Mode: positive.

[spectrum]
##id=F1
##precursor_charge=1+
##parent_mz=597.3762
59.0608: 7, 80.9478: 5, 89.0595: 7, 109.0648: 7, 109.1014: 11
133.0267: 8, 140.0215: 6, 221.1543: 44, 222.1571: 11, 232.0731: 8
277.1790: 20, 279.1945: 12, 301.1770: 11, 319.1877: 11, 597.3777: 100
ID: Fragments with one fitting formula: 109.1014 C8H13+, 89.0595 C4H9O2+, 59.0608 C2H7N2+. Possible markers: 89.0595 (polyethylene glycol unit). Eluted at 5.1 min.

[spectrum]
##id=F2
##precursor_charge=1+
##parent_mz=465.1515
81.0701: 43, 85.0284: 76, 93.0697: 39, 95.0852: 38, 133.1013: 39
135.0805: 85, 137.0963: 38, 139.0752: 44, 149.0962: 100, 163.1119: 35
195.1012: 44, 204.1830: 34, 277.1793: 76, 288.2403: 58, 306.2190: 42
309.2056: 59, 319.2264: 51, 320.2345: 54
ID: Fragments with one fitting formula: 133.1013 C10H13+, 95.0852 C7H11+, 93.0697 C7H9+, 85.0284 C4H5O2+, 81.0701 C6H9+. Eluted at 5.1 min.

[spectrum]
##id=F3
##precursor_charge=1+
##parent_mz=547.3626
69.0340: 3, 71.0494: 2, 93.0700: 2, 95.0857: 2, 107.0857: 2
119.0855: 3, 121.1011: 2, 135.0805: 3, 137.0962: 18 (C9H13O+), 215.1795: 2
233.1899: 5 (C16H25O+), 261.1847: 14 (C17H25O2+), 262.1888: 2, 263.2006: 2, 279.1952: 100 (C17H27O3+)
280.1986: 9, 293.2106: 30 (C18H29O3+), 294.2142: 3
ID: Best ion formula, uncertain: C32H51O7+. Eluted at 5.2 min.

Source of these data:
Source given for the study: environmental samples
Acquired on: Q Exactive
Preparation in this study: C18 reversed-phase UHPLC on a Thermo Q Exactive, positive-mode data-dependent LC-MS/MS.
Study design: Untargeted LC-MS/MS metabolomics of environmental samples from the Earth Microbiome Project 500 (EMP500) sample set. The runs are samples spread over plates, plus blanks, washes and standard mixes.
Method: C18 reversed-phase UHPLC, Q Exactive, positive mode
Study: EMP 500 Metabolomics
